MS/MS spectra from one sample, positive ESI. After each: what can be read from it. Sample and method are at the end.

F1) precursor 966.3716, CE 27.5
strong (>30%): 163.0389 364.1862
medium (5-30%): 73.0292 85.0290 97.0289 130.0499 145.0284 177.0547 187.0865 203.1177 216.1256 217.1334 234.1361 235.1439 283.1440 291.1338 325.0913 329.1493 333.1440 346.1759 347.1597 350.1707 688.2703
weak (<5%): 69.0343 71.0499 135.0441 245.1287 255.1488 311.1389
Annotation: Small ions: 130.0499 C5H8NO3+, 97.0289 C5H5O2+, 85.0290 C4H5O2+.

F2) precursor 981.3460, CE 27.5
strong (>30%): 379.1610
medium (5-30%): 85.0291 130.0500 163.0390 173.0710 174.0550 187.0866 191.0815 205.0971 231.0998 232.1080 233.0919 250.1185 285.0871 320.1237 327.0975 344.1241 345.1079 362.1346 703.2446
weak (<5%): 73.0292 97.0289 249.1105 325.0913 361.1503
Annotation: Small ions: 130.0500 C5H8NO3+, 85.0291 C4H5O2+.

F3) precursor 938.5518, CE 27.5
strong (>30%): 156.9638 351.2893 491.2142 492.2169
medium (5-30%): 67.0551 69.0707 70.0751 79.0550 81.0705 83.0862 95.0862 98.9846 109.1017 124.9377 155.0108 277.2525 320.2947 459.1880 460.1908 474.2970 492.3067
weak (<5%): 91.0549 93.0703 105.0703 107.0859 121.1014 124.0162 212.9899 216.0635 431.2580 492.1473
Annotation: Small ions: 109.1017 C8H13+, 95.0862 C7H11+, 83.0862 C6H11+, 81.0705 C6H9+.

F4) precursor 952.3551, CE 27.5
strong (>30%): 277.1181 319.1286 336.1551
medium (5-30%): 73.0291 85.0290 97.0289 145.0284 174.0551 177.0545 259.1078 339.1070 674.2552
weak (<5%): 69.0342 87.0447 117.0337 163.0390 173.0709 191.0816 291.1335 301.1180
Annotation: Small ions: 97.0289 C5H5O2+, 85.0290 C4H5O2+.

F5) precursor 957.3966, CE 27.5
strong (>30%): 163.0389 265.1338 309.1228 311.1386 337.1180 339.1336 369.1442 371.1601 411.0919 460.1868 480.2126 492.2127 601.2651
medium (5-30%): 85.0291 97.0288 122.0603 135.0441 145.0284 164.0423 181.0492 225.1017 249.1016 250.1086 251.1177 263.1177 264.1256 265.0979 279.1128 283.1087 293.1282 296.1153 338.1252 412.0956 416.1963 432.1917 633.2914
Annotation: Mass differences fit C12H20O10 to 633.2914. Small ions: 122.0603 C7H8NO+, 97.0288 C5H5O2+, 85.0291 C4H5O2+.

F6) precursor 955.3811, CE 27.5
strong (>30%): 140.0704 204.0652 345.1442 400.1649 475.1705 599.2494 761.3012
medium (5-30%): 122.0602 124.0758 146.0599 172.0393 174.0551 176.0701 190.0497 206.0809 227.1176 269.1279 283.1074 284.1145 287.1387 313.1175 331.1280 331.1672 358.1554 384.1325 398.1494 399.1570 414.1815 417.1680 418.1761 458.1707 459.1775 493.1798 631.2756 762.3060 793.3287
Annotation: Mass differences fit C6H10O5 to 793.3287, C12H20O10 to 631.2756. Small ions: 146.0599 C9H8NO+, 140.0704 C7H10NO2+, 124.0758 C7H10NO+, 122.0602 C7H8NO+.

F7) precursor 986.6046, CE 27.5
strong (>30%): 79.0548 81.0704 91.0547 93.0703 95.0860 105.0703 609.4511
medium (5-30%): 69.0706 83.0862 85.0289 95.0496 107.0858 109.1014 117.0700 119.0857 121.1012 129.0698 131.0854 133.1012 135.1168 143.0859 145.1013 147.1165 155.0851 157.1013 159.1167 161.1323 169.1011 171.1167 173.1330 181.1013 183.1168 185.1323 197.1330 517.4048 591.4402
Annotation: Small ions: 173.1330 C13H17+, 171.1167 C13H15+, 169.1011 C13H13+, 161.1323 C12H17+, 159.1167 C12H15+, 157.1013 C12H13+, 145.1013 C11H13+, 143.0859 C11H11+, 135.1168 C10H15+, 133.1012 C10H13+, 131.0854 C10H11+, 129.0698 C10H9+, 121.1012 C9H13+, 119.0857 C9H11+, 117.0700 C9H9+, 109.1014 C8H13+, 107.0858 C8H11+, 105.0703 C8H9+, 95.0860 C7H11+, 95.0496 C6H7O+, 93.0703 C7H9+, 91.0547 C7H7+, 85.0289 C4H5O2+, 83.0862 C6H11+, 81.0704 C6H9+, 79.0548 C6H7+. Commonly read as 91.0547 (benzyl or tropylium), though other structures fit.

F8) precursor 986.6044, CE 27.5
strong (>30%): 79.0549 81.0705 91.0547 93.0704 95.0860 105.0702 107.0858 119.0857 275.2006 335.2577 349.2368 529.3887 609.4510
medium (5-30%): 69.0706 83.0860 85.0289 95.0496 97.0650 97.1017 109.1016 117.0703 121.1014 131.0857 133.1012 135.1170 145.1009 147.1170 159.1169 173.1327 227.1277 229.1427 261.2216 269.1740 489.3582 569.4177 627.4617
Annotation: Small ions: 173.1327 C13H17+, 159.1169 C12H15+, 147.1170 C11H15+, 145.1009 C11H13+, 135.1170 C10H15+, 133.1012 C10H13+, 131.0857 C10H11+, 121.1014 C9H13+, 119.0857 C9H11+, 117.0703 C9H9+, 109.1016 C8H13+, 107.0858 C8H11+, 105.0702 C8H9+, 97.1017 C7H13+, 97.0650 C6H9O+, 95.0860 C7H11+, 95.0496 C6H7O+, 93.0704 C7H9+, 91.0547 C7H7+, 85.0289 C4H5O2+, 83.0860 C6H11+, 81.0705 C6H9+, 79.0549 C6H7+. Commonly read as 91.0547 (benzyl or tropylium), though other structures fit.

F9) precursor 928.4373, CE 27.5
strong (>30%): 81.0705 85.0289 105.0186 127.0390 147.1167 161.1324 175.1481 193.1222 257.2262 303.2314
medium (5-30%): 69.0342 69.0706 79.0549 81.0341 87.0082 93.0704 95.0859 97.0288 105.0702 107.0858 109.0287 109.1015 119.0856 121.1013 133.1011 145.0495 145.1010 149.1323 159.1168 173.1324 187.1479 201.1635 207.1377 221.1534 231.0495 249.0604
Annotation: Small ions: 173.1324 C13H17+, 161.1324 C12H17+, 159.1168 C12H15+, 149.1323 C11H17+, 147.1167 C11H15+, 145.1010 C11H13+, 133.1011 C10H13+, 127.0390 C6H7O3+, 121.1013 C9H13+, 119.0856 C9H11+, 109.1015 C8H13+, 109.0287 C6H5O2+, 107.0858 C8H11+, 105.0702 C8H9+, 105.0186 C3H5O4+, 97.0288 C5H5O2+, 95.0859 C7H11+, 93.0704 C7H9+, 87.0082 C3H3O3+, 85.0289 C4H5O2+, 81.0705 C6H9+, 81.0341 C5H5O+, 79.0549 C6H7+.

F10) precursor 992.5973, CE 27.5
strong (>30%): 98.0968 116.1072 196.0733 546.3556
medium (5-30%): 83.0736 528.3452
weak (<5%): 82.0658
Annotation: Small ions: 116.1072 C6H14NO+, 98.0968 C6H12N+.

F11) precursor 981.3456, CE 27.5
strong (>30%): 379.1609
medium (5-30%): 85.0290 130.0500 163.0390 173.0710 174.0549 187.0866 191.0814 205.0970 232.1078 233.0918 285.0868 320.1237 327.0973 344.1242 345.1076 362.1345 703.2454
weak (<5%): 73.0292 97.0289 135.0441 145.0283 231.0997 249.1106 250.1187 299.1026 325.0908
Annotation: Small ions: 130.0500 C5H8NO3+, 85.0290 C4H5O2+.

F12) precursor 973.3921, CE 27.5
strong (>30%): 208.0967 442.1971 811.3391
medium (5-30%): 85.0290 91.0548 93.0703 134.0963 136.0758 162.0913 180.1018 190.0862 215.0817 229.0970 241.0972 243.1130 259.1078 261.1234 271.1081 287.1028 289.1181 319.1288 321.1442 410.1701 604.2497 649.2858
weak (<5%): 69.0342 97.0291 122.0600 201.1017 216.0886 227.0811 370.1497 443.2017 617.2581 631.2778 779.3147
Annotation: Mass differences fit C6H10O5 to 811.3391, C12H20O10 to 649.2858. Small ions: 136.0758 C8H10NO+, 134.0963 C9H12N+, 93.0703 C7H9+, 91.0548 C7H7+, 85.0290 C4H5O2+.

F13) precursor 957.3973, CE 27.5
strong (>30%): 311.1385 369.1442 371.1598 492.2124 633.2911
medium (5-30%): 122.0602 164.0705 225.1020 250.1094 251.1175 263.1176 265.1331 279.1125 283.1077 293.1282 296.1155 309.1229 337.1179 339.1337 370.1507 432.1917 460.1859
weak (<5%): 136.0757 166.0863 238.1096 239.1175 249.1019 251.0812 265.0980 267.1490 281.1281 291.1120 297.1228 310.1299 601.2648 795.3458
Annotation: Mass differences fit C12H20O10 to 633.2911. Small ions: 122.0602 C7H8NO+.

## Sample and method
Source given for the study: Leonurus japonicus
Instrument: Q Exactive
Study: Reference metabolome of Leonurus japonicus, several tissues, redundant spectra removed
